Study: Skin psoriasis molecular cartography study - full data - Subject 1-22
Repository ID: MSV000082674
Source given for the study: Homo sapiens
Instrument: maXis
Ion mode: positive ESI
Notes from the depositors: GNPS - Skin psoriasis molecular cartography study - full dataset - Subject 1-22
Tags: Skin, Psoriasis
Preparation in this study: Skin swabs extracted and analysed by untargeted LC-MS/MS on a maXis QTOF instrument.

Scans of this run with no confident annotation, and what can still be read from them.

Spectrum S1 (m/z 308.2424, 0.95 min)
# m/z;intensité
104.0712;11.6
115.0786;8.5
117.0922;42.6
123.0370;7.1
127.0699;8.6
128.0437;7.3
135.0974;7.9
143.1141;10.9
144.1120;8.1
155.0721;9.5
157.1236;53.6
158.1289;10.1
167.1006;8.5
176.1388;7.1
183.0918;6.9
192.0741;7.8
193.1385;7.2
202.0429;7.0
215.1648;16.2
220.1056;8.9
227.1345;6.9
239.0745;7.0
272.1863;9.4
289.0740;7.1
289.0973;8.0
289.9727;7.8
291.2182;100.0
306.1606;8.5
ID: Ion formula probably C15H34NO5+. Estimated probability 0.69.
Annotated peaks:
  m/z 104.0712 C4H10NO2+
  m/z 215.1648 C12H23O3+
  m/z 291.2182 C15H31O5+

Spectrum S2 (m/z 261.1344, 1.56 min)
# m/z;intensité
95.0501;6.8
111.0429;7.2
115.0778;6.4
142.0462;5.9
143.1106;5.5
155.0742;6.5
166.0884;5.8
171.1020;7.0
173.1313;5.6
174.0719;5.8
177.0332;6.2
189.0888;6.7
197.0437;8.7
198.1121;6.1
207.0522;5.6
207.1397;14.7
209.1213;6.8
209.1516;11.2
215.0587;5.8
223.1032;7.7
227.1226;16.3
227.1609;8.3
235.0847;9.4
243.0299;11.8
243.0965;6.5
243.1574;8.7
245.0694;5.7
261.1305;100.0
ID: Mass differences fit C6H10O4 to 115.0778. Low-mass fragments fit 95.0501 C6H7O+. No formula scored well. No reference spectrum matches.

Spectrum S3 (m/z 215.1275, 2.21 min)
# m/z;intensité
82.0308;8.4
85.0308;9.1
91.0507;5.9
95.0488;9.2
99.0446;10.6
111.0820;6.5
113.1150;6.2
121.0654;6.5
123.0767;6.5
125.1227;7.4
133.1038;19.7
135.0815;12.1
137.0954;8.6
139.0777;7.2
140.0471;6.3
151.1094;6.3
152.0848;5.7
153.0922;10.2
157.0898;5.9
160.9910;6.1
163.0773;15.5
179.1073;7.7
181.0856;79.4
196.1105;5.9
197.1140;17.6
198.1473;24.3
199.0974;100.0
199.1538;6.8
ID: Tentative formulas, best first: C11H19O4+ (44% of fragment height). The first would be C11H18O4 as [M+H]+. Under C11H19O4+: fragments: 199.0974 C10H15O4+, 181.0856 C10H13O3+, 179.1073 C11H15O2+, 137.0954 C9H13O+, 121.0654 C8H9O+, 99.0446 C5H7O2+, 95.0488 C6H7O+. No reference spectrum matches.

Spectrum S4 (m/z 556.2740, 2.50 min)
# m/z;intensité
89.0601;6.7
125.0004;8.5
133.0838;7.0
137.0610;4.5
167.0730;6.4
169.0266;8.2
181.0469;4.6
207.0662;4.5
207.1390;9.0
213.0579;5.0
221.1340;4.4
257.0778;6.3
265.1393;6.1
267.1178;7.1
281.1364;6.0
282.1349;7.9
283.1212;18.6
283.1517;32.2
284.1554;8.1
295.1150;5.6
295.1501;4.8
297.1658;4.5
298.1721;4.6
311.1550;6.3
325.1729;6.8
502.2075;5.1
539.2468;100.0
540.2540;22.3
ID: Mass differences fit NH3 to 539.2468. Low-mass fragments fit 89.0601 C4H9O2+. Tentative formulas, best first: C22H42N3O13+ (92% of fragment height). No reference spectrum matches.

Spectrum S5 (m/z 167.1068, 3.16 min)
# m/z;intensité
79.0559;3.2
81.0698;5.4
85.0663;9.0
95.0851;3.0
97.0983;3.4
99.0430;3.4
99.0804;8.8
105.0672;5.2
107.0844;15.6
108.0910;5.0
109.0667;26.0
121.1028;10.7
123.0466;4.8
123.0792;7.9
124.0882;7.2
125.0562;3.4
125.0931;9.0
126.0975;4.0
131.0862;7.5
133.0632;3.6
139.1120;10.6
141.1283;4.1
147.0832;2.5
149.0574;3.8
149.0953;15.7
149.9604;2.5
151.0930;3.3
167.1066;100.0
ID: Ion formula C10H15O2+; adduct and structure open. This scan alone may not settle the call.

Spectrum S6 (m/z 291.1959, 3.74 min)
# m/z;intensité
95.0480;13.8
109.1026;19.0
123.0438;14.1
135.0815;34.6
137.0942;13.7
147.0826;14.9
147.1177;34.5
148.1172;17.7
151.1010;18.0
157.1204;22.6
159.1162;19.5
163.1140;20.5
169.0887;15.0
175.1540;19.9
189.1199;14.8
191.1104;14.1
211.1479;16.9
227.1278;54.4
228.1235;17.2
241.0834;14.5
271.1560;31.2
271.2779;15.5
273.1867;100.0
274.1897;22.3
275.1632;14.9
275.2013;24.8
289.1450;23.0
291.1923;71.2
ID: Low-mass fragments fit 159.1162 C12H15+, 147.1177 C11H15+. No formula scored well. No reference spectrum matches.

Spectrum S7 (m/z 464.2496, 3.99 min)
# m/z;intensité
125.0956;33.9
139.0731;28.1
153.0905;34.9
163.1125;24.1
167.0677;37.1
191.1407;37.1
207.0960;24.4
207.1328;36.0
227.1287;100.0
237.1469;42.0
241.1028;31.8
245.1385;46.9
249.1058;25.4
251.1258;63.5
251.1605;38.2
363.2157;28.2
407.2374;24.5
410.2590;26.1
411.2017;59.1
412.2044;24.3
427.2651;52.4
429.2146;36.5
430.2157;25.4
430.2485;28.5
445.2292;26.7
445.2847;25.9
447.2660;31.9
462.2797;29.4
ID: Mass differences fit H2O + NH3 to 429.2146. Low-mass fragments fit 163.1125 C11H15O+. No formula scored well. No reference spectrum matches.

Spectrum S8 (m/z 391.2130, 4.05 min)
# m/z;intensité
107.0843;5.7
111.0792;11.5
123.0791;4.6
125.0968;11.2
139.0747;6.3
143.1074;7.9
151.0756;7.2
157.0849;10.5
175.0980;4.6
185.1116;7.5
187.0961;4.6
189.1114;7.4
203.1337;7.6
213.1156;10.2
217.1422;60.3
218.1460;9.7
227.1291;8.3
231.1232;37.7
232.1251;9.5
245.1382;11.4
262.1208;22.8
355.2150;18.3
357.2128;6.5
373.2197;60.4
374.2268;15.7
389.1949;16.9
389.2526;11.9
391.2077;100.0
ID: Low-mass fragments fit 143.1074 C8H15O2+, 125.0968 C8H13O+. No formula scored well. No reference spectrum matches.

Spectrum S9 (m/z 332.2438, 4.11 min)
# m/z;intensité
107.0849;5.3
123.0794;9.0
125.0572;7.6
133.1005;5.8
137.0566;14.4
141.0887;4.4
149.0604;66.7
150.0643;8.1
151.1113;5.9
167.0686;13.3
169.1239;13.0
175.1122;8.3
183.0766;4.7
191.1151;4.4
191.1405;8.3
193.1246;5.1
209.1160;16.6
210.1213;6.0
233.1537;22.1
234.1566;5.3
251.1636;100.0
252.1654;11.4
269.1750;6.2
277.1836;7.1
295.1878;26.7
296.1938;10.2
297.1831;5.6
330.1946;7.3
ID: Ion formula probably C17H34NO5+. Estimated probability 0.58.
Annotated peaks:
  m/z 107.0849 C8H11+
  m/z 123.0794 C8H11O+
  m/z 133.1005 C10H13+
  m/z 149.0604 C9H9O2+
  m/z 151.1113 C10H15O+
  m/z 175.1122 C12H15O+
  m/z 233.1537 C15H21O2+
  m/z 251.1636 C15H23O3+
  m/z 269.1750 C15H25O4+

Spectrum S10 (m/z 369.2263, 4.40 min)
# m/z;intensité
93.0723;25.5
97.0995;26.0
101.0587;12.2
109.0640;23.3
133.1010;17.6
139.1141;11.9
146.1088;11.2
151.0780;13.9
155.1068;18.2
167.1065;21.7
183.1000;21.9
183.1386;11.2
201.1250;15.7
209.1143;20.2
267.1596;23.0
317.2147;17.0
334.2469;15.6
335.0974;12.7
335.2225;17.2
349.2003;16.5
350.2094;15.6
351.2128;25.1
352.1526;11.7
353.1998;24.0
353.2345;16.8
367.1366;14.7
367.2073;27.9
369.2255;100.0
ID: Ion formula probably C20H33O6+. Another ion of the same compound would help confirm this.

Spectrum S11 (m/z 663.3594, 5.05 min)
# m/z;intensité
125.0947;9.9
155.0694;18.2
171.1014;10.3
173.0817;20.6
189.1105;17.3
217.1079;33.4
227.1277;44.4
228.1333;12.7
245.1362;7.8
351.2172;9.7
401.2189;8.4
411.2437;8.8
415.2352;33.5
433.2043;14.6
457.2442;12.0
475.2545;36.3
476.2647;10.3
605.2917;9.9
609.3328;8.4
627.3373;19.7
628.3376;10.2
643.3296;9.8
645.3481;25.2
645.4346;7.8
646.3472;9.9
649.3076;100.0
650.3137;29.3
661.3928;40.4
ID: Mass differences fit H2O to 645.3481, 2 H2O to 627.3373. No formula scored well. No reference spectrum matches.

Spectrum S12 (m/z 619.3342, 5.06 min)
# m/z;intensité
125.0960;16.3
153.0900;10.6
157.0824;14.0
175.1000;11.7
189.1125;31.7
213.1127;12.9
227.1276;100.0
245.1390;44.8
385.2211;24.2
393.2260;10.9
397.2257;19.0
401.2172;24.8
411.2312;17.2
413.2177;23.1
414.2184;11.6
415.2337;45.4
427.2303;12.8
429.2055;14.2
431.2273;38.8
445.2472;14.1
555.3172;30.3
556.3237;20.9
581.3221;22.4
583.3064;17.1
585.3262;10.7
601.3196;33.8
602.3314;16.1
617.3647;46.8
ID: Mass differences fit H2O to 601.3196, CH2O2 + H2O to 555.3172. No formula scored well. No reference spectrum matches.

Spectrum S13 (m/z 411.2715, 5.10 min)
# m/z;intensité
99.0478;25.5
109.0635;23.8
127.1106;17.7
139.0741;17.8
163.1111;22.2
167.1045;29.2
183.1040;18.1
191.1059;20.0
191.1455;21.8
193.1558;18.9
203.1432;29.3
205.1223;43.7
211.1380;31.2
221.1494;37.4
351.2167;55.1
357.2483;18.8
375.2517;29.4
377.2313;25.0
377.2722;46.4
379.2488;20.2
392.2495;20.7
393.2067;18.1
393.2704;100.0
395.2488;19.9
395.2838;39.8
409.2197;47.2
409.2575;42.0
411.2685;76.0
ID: Mass differences fit 2 H2O to 375.2517. No formula scored well. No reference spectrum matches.

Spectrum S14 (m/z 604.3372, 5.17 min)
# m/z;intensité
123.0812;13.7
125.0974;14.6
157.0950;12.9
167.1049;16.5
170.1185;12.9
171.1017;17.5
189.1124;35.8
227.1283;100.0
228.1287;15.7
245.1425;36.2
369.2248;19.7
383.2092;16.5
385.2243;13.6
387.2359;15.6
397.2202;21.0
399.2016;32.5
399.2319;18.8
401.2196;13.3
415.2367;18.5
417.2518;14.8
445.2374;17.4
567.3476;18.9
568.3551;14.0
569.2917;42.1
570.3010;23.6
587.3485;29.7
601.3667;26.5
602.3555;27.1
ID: Low-mass fragments fit 170.1185 C9H16NO2+, 123.0812 C8H11O+. No formula scored well. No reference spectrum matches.

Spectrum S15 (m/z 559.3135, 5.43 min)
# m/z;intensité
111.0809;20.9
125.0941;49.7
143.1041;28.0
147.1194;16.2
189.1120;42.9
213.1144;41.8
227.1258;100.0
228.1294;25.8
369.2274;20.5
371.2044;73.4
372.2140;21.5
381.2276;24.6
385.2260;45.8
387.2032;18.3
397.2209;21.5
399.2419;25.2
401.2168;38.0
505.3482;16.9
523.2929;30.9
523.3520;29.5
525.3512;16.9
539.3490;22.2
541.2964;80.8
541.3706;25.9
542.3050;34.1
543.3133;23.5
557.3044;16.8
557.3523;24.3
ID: Mass differences fit 2 H2O to 523.2929. Low-mass fragments fit 111.0809 C7H11O+. No formula scored well. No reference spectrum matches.

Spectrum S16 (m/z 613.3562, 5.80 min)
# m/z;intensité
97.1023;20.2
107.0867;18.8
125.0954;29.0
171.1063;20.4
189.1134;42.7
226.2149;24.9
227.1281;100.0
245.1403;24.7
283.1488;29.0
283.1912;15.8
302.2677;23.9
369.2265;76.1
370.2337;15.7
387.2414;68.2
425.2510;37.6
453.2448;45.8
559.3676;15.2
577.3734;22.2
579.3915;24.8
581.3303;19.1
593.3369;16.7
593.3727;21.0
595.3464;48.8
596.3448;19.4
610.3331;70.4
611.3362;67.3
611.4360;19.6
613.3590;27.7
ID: Mass differences fit H2O to 595.3464, CH4O to 581.3303. Tentative formulas, best first: C31H50N4NaO7+ (78% of fragment height). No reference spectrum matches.

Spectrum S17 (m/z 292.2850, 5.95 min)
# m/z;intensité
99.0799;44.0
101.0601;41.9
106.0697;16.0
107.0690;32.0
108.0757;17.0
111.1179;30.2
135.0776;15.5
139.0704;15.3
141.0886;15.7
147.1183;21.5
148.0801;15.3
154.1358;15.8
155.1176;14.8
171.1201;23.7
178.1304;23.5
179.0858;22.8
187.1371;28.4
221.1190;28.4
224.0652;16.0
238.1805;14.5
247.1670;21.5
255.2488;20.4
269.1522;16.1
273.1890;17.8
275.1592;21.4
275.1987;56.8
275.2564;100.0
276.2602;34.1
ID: Ion formula probably C16H38NO3+.

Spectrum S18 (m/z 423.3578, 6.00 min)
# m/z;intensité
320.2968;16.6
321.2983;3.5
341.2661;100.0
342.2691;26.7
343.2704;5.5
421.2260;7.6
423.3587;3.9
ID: Ion formula probably C25H47N2O3+. This scan alone may not settle the call. Much of the strong signal is not assigned to this ion.

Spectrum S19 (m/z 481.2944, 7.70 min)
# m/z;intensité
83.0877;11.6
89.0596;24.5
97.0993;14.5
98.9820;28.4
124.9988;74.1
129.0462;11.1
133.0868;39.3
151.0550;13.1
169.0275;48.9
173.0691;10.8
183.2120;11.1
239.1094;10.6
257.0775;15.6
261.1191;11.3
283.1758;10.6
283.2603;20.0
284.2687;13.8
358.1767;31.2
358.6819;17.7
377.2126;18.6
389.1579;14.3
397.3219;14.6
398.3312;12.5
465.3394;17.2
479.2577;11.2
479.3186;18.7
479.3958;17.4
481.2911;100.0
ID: Low-mass fragments fit 89.0596 C4H9O2+. Possible markers: 89.0596 (polyethylene glycol unit). No formula scored well. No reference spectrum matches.
